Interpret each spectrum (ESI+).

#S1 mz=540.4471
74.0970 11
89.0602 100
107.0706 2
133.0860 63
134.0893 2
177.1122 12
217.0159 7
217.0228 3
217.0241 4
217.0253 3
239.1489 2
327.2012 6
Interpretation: [M+NH4]+ of C28H58O8; a weak lead is CCCCCCCCCCCCCCOCCOCCOCCOCCOCCOCCOCCO or something close to it. Class: Organooxygen compounds. Elutes at 31.7 min.
Structure candidates for C28H58O8 [M+NH4]+, most likely first: 0.58 CCCCCCCCCCCCCCOCCOCCOCCOCCOCCOCCOCCO; 0.42 other

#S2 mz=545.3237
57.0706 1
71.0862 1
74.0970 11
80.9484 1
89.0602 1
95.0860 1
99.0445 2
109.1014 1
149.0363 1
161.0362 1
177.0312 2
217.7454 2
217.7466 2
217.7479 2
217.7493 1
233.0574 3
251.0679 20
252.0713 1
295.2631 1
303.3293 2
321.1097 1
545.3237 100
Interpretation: Small ions: 99.0445 C5H7O2+, 89.0602 C4H9O2+, 74.0970 C4H12N+, 57.0706 C4H9+. Elutes at 31.8 min.

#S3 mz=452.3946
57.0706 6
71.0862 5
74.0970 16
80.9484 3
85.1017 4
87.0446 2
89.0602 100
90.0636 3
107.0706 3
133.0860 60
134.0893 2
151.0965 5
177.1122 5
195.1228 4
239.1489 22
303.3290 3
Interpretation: Peaks explained: 239.1489 C10H23O6+, 151.0965 C6H15O4+, 71.0862 C5H11+, 57.0706 C4H9+. [M+NH4]+ of C24H50O6; a weak lead is CCCCCCCCCCCCCCOCCOCCOCCOCCOCCO or something close to it. Class: Organooxygen compounds. Elutes at 31.8 min.
Structure candidates for C24H50O6 [M+NH4]+, most likely first: 0.53 CCCCCCCCCCCCCCOCCOCCOCCOCCOCCO; 0.47 other

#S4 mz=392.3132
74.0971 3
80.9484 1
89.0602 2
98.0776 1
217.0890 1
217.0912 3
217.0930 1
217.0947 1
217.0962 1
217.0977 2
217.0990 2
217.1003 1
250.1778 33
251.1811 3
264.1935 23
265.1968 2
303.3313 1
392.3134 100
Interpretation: Small ions: 89.0602 C4H9O2+, 74.0971 C4H12N+. Elutes at 31.8 min.

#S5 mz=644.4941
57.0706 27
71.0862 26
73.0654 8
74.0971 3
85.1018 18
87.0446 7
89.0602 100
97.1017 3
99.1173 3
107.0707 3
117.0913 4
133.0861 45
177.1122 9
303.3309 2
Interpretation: Fragments: 133.0861 C6H13O3+, 89.0602 C4H9O2+. [M+NH4]+ of C32H66O11; a weak lead is CCCCCCCCCCCCOCCOCCOCCOCCOCCOCCOCCOCCOCCOCCO or something close to it. Class: Organooxygen compounds. Elutes at 31.9 min.
Structure candidates for C32H66O11 [M+NH4]+, most likely first: 0.34 CCCCCCCCCCCCOCCOCCOCCOCCOCCOCCOCCOCCOCCOCCO; 0.66 other

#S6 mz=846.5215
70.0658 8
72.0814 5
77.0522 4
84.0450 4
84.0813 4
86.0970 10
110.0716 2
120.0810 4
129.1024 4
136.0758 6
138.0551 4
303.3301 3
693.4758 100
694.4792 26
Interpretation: Small ions: 86.0970 C5H12N+, 70.0658 C4H8N+. Elutes at 31.9 min.

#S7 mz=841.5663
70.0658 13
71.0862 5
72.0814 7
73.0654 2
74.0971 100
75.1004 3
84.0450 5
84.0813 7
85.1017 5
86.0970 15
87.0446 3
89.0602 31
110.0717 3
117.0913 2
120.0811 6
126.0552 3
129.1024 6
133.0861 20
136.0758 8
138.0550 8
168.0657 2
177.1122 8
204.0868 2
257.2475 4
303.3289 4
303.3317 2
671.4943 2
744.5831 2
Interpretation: Small ions: 133.0861 C6H13O3+, 89.0602 C4H9O2+, 86.0970 C5H12N+, 74.0971 C4H12N+, 70.0658 C4H8N+. Commonly read as 133.0861 (polyethylene glycol unit), 89.0602 (polyethylene glycol unit), though other structures fit. Elutes at 32.0 min.

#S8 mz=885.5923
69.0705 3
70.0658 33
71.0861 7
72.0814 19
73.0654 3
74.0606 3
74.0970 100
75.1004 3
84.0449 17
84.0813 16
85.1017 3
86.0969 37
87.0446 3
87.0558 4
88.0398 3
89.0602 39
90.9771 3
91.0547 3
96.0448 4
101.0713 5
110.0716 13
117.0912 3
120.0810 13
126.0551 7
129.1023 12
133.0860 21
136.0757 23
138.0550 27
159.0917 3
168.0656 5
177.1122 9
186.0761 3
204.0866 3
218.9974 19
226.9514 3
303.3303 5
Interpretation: Small ions: 89.0602 C4H9O2+, 86.0969 C5H12N+, 74.0970 C4H12N+, 72.0814 C4H10N+, 70.0658 C4H8N+. Commonly read as 89.0602 (polyethylene glycol unit), 86.0969 (leucine or isoleucine immonium), 70.0658 (proline immonium), though other structures fit. Elutes at 32.1 min.

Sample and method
Organism or sample type: Vipera
Acquired on: Q Exactive HF
Preparation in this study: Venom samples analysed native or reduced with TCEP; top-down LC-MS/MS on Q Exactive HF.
Sample metadata: material: venom; treatment: reduced with TCEP
Project: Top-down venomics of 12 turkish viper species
Tags: Venom, Top-down proteomics, Top-down venomics
